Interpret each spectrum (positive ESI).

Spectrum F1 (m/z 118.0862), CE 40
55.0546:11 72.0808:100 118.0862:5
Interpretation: Losses from the precursor: CH2O2 to 72.0808. Composition C5H12NO2+; not identified further. Class: Carboxylic acids and derivatives. Confidence 1.00. Eluted at 6.2 min.

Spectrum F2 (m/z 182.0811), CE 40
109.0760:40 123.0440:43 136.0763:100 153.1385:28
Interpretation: Losses from the precursor: CH2O2 to 136.0763. C9H12NO3+; most likely C9H11NO3 as [M+H]+. No structure assigned. Confidence 0.86. The spectrum may be mixed. Eluted at 6.7 min.
Ranked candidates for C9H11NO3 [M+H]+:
o-Tyrosine, NC(Cc1ccccc1O)C(=O)O 0.36
3-Hydroxyphenylalanine, NC(Cc1cccc(O)c1)C(=O)O 0.08
Adrenalone, CNCC(=O)c1ccc(O)c(O)c1 0.06
other 0.50

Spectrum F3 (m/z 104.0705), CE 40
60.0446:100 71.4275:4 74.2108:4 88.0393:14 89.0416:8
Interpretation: Composition C4H10NO2+; not identified further. Confidence 0.99. Eluted at 6.9 min.

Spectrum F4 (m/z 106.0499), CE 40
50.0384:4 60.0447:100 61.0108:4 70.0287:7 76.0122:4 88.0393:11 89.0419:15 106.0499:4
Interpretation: Losses from the precursor: H2O to 88.0393, CH2O2 to 60.0447. Tentatively SERINE, NC(CO)C(=O)O (C3H7NO3, [M+H]+). Class: Carboxylic acids and derivatives. Confidence 0.50. Eluted at 8.1 min.
Ranked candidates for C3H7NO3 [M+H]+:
SERINE, NC(CO)C(=O)O 0.50
other 0.50

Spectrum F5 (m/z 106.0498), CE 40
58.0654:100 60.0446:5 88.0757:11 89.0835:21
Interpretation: Composition C3H8NO3+; not identified further. The spectrum may be mixed. Eluted at 9.4 min.

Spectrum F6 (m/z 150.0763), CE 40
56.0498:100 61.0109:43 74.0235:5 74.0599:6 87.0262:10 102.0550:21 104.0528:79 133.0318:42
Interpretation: Best ion formula, uncertain: C5H12NO4+. This spectrum alone may not be enough to confirm it. Much of the strong signal is not assigned to this ion. The spectrum may be mixed. Eluted at 12.2 min.

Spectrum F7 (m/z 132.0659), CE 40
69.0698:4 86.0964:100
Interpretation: Best ion formula, uncertain: C5H10NO3+. Much of the strong signal is not assigned to this ion. The spectrum may be mixed. Eluted at 15.4 min.

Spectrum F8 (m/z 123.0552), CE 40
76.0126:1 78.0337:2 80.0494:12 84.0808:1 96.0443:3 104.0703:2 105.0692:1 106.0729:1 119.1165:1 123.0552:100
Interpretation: Losses from the precursor: HCN to 96.0443, HNCO to 80.0494, CH3NO to 78.0337. Likely Nicotinamide, NC(=O)c1cccnc1 (C6H6N2O, [M+H]+). Class: Pyridines and derivatives. A better scan would help confirm this. Confidence 0.88. Eluted at 16.4 min.
Ranked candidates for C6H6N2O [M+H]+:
Nicotinamide, NC(=O)c1cccnc1 0.88
other 0.12

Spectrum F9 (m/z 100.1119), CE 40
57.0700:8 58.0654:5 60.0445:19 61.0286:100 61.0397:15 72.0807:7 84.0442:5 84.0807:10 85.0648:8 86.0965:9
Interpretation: Best ion formula, uncertain: C6H14N+. Much of the strong signal is not assigned to this ion. Eluted at 22.0 min.

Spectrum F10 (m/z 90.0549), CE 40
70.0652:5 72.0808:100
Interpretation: Composition C3H8NO2+; not identified further. Much of the strong signal is not assigned to this ion. The spectrum may be mixed. Eluted at 22.5 min.

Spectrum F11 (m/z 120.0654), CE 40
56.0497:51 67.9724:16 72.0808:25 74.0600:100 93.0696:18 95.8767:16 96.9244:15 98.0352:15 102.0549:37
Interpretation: Losses from the precursor: H2O to 102.0549, CH2O2 to 74.0600, CH2O2 + H2O to 56.0497. By mass alone: 102.0549 C4H8NO2+, 74.0600 C3H8NO+, 72.0808 C4H10N+, 56.0497 C3H6N+. Tentative formulas, best first: C4H10NO3+ (score 0.94, explains 58%). If right, neutral C4H9NO3, [M+H]+. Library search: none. The spectrum may be mixed. Eluted at 23.9 min.

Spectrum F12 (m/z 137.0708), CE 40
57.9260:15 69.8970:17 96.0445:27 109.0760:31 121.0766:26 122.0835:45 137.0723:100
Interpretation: Losses from the precursor: CO to 109.0760. Best ion formula, uncertain: C7H9N2O+. The spectrum may be mixed. Eluted at 24.7 min.

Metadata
Organism or sample type: Mus musculus
Acquired on: Thermo Q Exactive Orbitrap
Preparation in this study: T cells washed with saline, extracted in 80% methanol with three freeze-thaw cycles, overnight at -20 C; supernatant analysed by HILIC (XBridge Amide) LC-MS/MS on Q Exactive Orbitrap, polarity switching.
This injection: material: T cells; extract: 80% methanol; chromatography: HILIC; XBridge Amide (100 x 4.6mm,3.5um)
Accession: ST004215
